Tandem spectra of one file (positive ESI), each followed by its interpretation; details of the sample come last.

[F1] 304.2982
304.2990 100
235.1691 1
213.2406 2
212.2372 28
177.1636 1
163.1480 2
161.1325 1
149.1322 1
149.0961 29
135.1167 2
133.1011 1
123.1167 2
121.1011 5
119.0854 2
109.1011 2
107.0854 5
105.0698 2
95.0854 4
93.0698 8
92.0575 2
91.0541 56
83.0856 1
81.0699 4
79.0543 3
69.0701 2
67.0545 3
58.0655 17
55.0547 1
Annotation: [M]+ of C21H38N; probably Benzododecinium, CCCCCCCCCCCC[N+](C)(C)Cc1ccccc1 or a near isomer. Class: Benzene and substituted derivatives. Estimated probability 0.88. Retention 6.6 min.
Fragment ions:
- 58.0655 = C3H8N+
- 67.0545 = C5H7+
- 79.0543 = C6H7+
- 81.0699 = C6H9+
- 91.0541 = C7H7+
- 93.0698 = C7H9+
- 95.0854 = C7H11+
- 107.0854 = C8H11+
- 212.2372 = C14H30N+ (loss of C7H8)
- 304.2990 = C21H38N+ precursor
Candidates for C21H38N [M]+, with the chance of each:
- Benzododecinium, CCCCCCCCCCCC[N+](C)(C)Cc1ccccc1: 88%
- other: 12%

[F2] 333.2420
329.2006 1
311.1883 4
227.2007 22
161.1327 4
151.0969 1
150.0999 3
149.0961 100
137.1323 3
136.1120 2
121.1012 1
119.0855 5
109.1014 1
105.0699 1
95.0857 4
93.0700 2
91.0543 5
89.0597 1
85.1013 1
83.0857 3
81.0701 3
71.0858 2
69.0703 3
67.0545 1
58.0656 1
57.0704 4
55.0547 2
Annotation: C21H33O3+; most likely C21H32O3 as [M+H]+. No structure assigned. This scan alone may not settle the call. Estimated probability 0.74. Retention 7.2 min.
Fragment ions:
- 91.0543 = C7H7+
- 95.0857 = C7H11+
- 119.0855 = C9H11+
- 149.0961 = C10H13O+
- 227.2007 = C14H27O2+
Candidates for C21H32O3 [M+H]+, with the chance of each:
- Demethylincisterol A3, CC(C)C(C)C=CC(C)C1CCC2C3=CC(=O)OC3(O)CCC21C: 27%
- Camphosterol A, CC(C=CC(C)C1CCC2C3=CC(=O)OC3CCC21C)C(C)CO: 10%
- Fusariumin C, CCC(C)C(C)C=CC(C)C1CCC2=C(C(=O)O)C(=O)CCC21C: 4%
- Fusosteride A, CC(C)C(C)C=CC(C)C1CCC2=C(CC(=O)O)C(=O)CCC21C: 4%
- other: 55%

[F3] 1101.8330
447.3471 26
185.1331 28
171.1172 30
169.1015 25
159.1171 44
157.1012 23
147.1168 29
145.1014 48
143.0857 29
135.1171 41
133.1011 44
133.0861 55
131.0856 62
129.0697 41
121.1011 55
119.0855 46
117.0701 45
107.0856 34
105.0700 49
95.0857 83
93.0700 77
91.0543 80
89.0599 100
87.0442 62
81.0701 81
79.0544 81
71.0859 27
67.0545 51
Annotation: Fragments with one fitting formula: 171.1172 C13H15+, 169.1015 C13H13+, 159.1171 C12H15+, 157.1012 C12H13+, 147.1168 C11H15+, 145.1014 C11H13+, 143.0857 C11H11+, 135.1171 C10H15+, 131.0856 C10H11+, 129.0697 C10H9+, 119.0855 C9H11+, 117.0701 C9H9+, 107.0856 C8H11+, 105.0700 C8H9+, 95.0857 C7H11+, 93.0700 C7H9+, 91.0543 C7H7+, 89.0599 C4H9O2+, 87.0442 C4H7O2+, 81.0701 C6H9+, 79.0544 C6H7+, 71.0859 C5H11+, 67.0545 C5H7+. Often a marker: 91.0543 (benzyl or tropylium), 89.0599 (polyethylene glycol unit); isomers are possible. No confident formula. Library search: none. Retention 8.5 min.

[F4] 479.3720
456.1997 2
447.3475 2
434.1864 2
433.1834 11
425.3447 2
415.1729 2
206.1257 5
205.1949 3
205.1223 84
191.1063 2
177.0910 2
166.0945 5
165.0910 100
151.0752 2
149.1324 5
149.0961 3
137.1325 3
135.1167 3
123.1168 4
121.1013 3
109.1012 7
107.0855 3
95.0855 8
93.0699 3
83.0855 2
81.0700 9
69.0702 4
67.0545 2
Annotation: Tentatively Cc1c(C)c2c(c(C)c1O)CCC(C)(CCCC(C)CCCC(C)(O)CCC(O)C(C)(C)O)O2 or a related isomer (C29H50O5, [M+H]+). Class: Prenol lipids. Estimated probability 0.51. Retention 5.7 min.
Fragment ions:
- 81.0700 = C6H9+
- 95.0855 = C7H11+
- 109.1012 = C8H13+
- 149.1324 = C11H17+
- 165.0910 = C10H13O2+
- 205.1223 = C13H17O2+
Candidates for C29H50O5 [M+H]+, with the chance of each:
- Cc1c(C)c2c(c(C)c1O)CCC(C)(CCCC(C)CCCC(C)(O)CCC(O)C(C)(C)O)O2: 6%
- CCC(O)C(O)CCC(C)(O)CCCC(C)CCCC1(C)CCc2c(C)c(O)c(C)c(C)c2O1: 6%
- Cc1c(C)c2c(c(C)c1O)CCC(C)(CCCC(CO)CCCC(CO)CCCC(C)CO)O2: 4%
- other: 84%

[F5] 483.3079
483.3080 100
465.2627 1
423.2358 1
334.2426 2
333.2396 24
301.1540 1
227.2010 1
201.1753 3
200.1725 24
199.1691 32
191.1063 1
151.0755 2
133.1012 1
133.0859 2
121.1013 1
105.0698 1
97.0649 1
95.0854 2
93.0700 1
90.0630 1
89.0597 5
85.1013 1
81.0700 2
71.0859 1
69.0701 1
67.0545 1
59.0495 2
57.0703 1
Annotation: Fragments with one fitting formula: 95.0854 C7H11+, 89.0597 C4H9O2+, 81.0700 C6H9+, 59.0495 C3H7O+. Often a marker: 89.0597 (polyethylene glycol unit); isomers are possible. No confident formula. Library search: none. Retention 5.9 min.

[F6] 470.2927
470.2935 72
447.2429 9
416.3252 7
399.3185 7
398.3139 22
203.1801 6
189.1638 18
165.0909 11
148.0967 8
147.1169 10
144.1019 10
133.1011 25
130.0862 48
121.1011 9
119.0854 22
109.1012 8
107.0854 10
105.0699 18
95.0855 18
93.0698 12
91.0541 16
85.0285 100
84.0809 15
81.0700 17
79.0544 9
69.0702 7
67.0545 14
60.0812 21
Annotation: Formula candidates: C25H44NO5S+ (score 0.84, explains 95%). Assuming C25H44NO5S+: assigned ions: 203.1801 C15H23+, 189.1638 C14H21+, 165.0909 C10H13O2+, 148.0967 C6H14NO3+, 147.1169 C11H15+, 144.1019 C7H14NO2+, 130.0862 C6H12NO2+, 119.0854 C9H11+, 109.1012 C8H13+, 107.0854 C8H11+, 105.0699 C8H9+, 95.0855 C7H11+, 93.0698 C7H9+, 91.0541 C7H7+, 85.0285 C4H5O2+, 84.0809 C5H10N+, 81.0700 C6H9+, 79.0544 C6H7+, 69.0702 C5H9+, 67.0545 C5H7+, 60.0812 C3H10N+. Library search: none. Retention 5.7 min.

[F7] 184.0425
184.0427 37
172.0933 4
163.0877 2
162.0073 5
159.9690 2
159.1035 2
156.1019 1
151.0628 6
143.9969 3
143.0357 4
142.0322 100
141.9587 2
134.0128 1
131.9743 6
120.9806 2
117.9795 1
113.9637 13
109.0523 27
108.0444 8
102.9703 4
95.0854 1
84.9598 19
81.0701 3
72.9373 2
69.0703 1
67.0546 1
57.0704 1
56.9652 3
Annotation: Neutral losses: C2H2O to 142.0322. Formula candidates: C8H10NO2S+ (score 0.88, explains 49%). Top candidate: [M+H]+ of C8H9NO2S. Assuming C8H10NO2S+: assigned ions: 142.0322 C6H8NOS+, 113.9637 C3NO2S+, 108.0444 C6H6NO+. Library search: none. Retention 5.6 min.

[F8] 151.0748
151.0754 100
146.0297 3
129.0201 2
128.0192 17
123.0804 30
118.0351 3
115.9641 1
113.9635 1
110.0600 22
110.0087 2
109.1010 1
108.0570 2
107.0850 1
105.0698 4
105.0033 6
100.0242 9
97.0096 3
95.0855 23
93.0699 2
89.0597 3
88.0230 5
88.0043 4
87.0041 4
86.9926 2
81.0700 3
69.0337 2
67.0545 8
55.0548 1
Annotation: Composition C9H11O2+; not identified further. Retention 7.3 min.

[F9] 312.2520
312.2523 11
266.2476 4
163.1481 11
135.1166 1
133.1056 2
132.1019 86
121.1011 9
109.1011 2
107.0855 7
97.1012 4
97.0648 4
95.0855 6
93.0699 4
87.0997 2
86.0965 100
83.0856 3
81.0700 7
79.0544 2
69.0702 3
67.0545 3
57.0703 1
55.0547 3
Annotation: Likely the lipid FA 12:1 amide of leucine (C18H33NO3, [M+H]+). Estimated probability 0.75. Retention 6.4 min.
Fragment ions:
- 81.0700 = C6H9+
- 86.0965 = C5H12N+
- 93.0699 = C7H9+
- 95.0855 = C7H11+
- 107.0855 = C8H11+
- 132.1019 = C6H14NO2+
- 163.1481 = C12H19+
- 312.2523 = C18H34NO3+ precursor

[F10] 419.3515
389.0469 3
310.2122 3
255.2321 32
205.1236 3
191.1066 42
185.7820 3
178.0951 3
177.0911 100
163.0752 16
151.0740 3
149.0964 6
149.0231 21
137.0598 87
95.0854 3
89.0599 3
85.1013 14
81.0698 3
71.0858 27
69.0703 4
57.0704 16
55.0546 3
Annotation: C27H47O3+; most likely C27H46O3 as [M+H]+. No structure assigned. Class: Prenol lipids. Estimated probability 0.87. Retention 8.2 min.
Fragment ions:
- 57.0704 = C4H9+
- 71.0858 = C5H11+
- 85.1013 = C6H13+
- 137.0598 = C8H9O2+
- 149.0964 = C10H13O+
- 163.0752 = C10H11O2+
- 177.0911 = C11H13O2+
- 191.1066 = C12H15O2+
- 255.2321 = C16H31O2+
Candidates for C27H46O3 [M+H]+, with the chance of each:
- Cc1cc(O)cc2c1OC(C)(CCCC(C)CCCC(C)CCCC(C)CO)CC2: 10%
- other: 90%

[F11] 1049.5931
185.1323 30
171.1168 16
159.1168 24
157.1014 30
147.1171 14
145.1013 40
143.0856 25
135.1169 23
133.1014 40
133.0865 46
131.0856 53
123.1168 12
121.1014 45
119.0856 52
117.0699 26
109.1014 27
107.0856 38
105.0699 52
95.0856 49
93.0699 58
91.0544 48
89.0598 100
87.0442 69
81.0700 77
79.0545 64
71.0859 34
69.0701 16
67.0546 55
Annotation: Fragments with one fitting formula: 171.1168 C13H15+, 159.1168 C12H15+, 157.1014 C12H13+, 147.1171 C11H15+, 145.1013 C11H13+, 143.0856 C11H11+, 135.1169 C10H15+, 131.0856 C10H11+, 123.1168 C9H15+, 119.0856 C9H11+, 117.0699 C9H9+, 109.1014 C8H13+, 107.0856 C8H11+, 105.0699 C8H9+, 95.0856 C7H11+, 93.0699 C7H9+, 91.0544 C7H7+, 89.0598 C4H9O2+, 87.0442 C4H7O2+, 81.0700 C6H9+, 79.0545 C6H7+, 71.0859 C5H11+, 69.0701 C5H9+, 67.0546 C5H7+. Often a marker: 91.0544 (benzyl or tropylium), 89.0598 (polyethylene glycol unit); isomers are possible. No confident formula. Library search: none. Retention 8.6 min.

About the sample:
Sample origin: Homo sapiens
Instrument: Q Exactive
Study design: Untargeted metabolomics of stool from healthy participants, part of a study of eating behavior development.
Material: stool
Clinical group: healthy
Extract: ethanol-water (9:1)
Method: C18 RP-UHPLC, Q Exactive, positive mode
Study: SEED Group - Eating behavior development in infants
